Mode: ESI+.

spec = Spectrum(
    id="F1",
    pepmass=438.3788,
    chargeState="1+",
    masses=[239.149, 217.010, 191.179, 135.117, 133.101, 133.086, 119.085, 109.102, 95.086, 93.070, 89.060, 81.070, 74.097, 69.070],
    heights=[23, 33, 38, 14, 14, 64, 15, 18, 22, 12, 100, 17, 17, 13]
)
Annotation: Ion formula probably C23H52NO6+. Observed at 10.8 min.
Chance of each structure for C23H48O6 [M+NH4]+: 2-[2-[2-[2-(2-tridecoxyethoxy)ethoxy]ethoxy]ethoxy]ethanol, CCCCCCCCCCCCCOCCOCCOCCOCCOCCO: 0.12; CCCCCCCCCCCC(C)OCCOCCOCCOCCOCCO (in silico): 0.07; something else: 0.81
Peak assignments: 69.070 = C5H9+; 81.070 = C6H9+; 93.070 = C7H9+; 95.086 = C7H11+; 109.102 = C8H13+; 119.085 = C9H11+; 191.179 = C14H23+; 239.149 = C10H23O6+

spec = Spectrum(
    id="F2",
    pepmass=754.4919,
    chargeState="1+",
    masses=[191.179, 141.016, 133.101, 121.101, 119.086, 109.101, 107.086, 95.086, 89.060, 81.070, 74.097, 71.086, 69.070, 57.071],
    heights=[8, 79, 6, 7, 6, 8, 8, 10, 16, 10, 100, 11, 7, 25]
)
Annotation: Small ions: 119.086 C9H11+, 109.101 C8H13+, 107.086 C8H11+, 95.086 C7H11+, 89.060 C4H9O2+, 81.070 C6H9+, 74.097 C4H12N+, 71.086 C5H11+, 69.070 C5H9+. Candidate ion formulas, none certain: C35H73NNaO14+ 0.09. Observed at 10.4 min.

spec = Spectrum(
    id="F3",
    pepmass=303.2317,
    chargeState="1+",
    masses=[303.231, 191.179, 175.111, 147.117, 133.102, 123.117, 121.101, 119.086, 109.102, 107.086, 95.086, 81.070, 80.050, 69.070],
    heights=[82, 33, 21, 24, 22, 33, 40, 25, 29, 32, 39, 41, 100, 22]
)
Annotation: The ion is C20H31O2+. Observed at 10.7 min.
Peak assignments: 69.070 = C5H9+; 81.070 = C6H9+; 95.086 = C7H11+; 107.086 = C8H11+; 109.102 = C8H13+; 119.086 = C9H11+; 175.111 = C12H15O+; 191.179 = C14H23+; 303.231 = precursor

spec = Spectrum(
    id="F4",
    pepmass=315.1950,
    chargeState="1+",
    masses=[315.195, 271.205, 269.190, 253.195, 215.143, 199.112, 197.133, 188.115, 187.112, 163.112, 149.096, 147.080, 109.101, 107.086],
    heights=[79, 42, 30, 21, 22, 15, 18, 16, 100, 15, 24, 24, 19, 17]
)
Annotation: Likely CC(C)c1ccc2c(c1)C(=O)CC1C(C)(C(=O)O)CCCC21C or a close isomer (C20H26O3, [M+H]+). Class: Prenol lipids. Observed at 10.5 min.
Chance of each structure for C20H26O3 [M+H]+: CC(C)c1ccc2c(c1)C(=O)CC1C(C)(C(=O)O)CCCC21C: 0.26; 12-Oxograndiflorenic acid, C=C1CC23CCC4C(C)(C(=O)O)CCCC4(C)C2=CC(=O)C1C3: 0.04; CC(C)c1ccc2c(c1)C(=O)CC1C(C)(OC=O)CCCC21C: 0.04; CC(C)c1ccc2c(c1)C(=O)CC1(C)C(C(=O)O)CCCC21C: 0.03; something else: 0.63
Peak assignments: 107.086 = C8H11+; 109.101 = C8H13+; 163.112 = C11H15O+; 187.112 = C13H15O+; 197.133 = C15H17+; 199.112 = C14H15O+; 215.143 = C15H19O+; 253.195 = C19H25+; 269.190 = C19H25O+; 271.205 = C19H27O+; 315.195 = precursor

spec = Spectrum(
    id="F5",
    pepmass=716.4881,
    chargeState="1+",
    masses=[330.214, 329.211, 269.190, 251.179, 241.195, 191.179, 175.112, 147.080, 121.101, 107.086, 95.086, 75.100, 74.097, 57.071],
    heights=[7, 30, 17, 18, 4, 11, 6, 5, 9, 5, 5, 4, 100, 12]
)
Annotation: Small ions: 107.086 C8H11+, 95.086 C7H11+, 74.097 C4H12N+. Observed at 10.7 min.

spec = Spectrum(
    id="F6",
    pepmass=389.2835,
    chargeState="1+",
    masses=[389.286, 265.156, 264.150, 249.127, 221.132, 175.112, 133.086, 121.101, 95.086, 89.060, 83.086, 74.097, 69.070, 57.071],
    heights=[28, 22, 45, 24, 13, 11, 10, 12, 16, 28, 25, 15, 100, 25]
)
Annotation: Small ions: 95.086 C7H11+, 89.060 C4H9O2+, 69.070 C5H9+. Observed at 10.6 min.

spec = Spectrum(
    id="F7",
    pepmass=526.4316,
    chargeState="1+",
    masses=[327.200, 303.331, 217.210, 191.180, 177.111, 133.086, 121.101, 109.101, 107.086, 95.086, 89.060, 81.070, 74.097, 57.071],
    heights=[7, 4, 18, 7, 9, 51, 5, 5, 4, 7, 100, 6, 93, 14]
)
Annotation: Ion formula probably C27H60NO8+. Class: Organooxygen compounds. Observed at 10.7 min.
Peak assignments: 57.071 = C4H9+; 81.070 = C6H9+; 95.086 = C7H11+; 107.086 = C8H11+; 109.101 = C8H13+; 191.180 = C14H23+

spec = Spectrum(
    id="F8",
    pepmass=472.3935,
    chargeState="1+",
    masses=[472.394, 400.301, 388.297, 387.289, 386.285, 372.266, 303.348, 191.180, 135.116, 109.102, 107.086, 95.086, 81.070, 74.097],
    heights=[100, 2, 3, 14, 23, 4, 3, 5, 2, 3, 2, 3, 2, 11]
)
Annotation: Small ions: 109.102 C8H13+, 107.086 C8H11+, 95.086 C7H11+, 81.070 C6H9+. Observed at 10.8 min.

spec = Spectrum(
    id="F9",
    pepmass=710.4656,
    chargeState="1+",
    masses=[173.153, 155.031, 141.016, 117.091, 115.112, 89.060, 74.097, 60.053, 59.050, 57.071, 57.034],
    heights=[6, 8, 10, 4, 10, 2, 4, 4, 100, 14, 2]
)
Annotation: Small ions: 173.153 C10H21O2+, 115.112 C7H15O+. Observed at 10.4 min.

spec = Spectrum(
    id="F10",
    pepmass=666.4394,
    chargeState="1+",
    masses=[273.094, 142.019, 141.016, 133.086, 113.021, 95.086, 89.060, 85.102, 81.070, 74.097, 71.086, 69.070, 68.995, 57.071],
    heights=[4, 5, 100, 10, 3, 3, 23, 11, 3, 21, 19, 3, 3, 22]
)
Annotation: Small ions: 89.060 C4H9O2+, 85.102 C6H13+, 74.097 C4H12N+, 71.086 C5H11+. Candidate ion formulas, none certain: C31H65NNaO12+ 0.14. Observed at 10.4 min.

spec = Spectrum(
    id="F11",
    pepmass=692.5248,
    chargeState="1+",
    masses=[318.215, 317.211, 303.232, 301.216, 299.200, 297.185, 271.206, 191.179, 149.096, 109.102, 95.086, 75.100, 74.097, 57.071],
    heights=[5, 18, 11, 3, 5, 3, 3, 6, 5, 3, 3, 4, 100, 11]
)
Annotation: Ion formula probably C44H70NO5+. Observed at 10.7 min.
Peak assignments: 57.071 = C4H9+; 191.179 = C14H23+; 303.232 = C20H31O2+; 317.211 = C20H29O3+

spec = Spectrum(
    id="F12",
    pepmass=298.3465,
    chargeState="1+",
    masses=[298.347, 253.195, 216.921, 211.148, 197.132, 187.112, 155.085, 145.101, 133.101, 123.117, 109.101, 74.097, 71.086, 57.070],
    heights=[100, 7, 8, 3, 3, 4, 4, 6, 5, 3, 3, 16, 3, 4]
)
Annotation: The ion is C20H44N+. Observed at 10.8 min.

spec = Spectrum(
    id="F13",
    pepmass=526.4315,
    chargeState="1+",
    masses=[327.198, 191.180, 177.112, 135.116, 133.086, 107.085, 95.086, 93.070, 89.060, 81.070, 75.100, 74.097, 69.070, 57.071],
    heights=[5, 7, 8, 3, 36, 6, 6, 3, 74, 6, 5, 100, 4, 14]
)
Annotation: Ion formula probably C27H60NO8+. Class: Organooxygen compounds. Observed at 10.6 min.
Peak assignments: 57.071 = C4H9+; 81.070 = C6H9+; 95.086 = C7H11+; 107.085 = C8H11+; 191.180 = C14H23+

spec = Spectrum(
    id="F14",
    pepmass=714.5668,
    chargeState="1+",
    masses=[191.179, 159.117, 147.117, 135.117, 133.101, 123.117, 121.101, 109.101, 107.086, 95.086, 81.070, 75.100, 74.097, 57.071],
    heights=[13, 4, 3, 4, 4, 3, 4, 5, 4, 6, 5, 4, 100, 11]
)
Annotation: Ion formula probably C44H76NO6+. Observed at 10.7 min.
Peak assignments: 57.071 = C4H9+; 81.070 = C6H9+; 95.086 = C7H11+; 107.086 = C8H11+; 109.101 = C8H13+; 191.179 = C14H23+

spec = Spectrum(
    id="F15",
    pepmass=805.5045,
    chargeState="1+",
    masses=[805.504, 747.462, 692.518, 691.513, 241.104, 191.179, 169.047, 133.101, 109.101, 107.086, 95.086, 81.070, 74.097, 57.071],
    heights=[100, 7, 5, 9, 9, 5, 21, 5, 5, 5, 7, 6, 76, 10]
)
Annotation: Small ions: 109.101 C8H13+, 107.086 C8H11+, 95.086 C7H11+, 81.070 C6H9+, 74.097 C4H12N+. Observed at 10.5 min.

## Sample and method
Source given for the study: environmental samples
MS platform: Q Exactive HF
Preparation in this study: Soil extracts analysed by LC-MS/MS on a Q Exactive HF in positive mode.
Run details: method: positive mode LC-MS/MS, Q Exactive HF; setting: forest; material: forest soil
Title: Tuebingen Forest Soil Meta-Metabolome
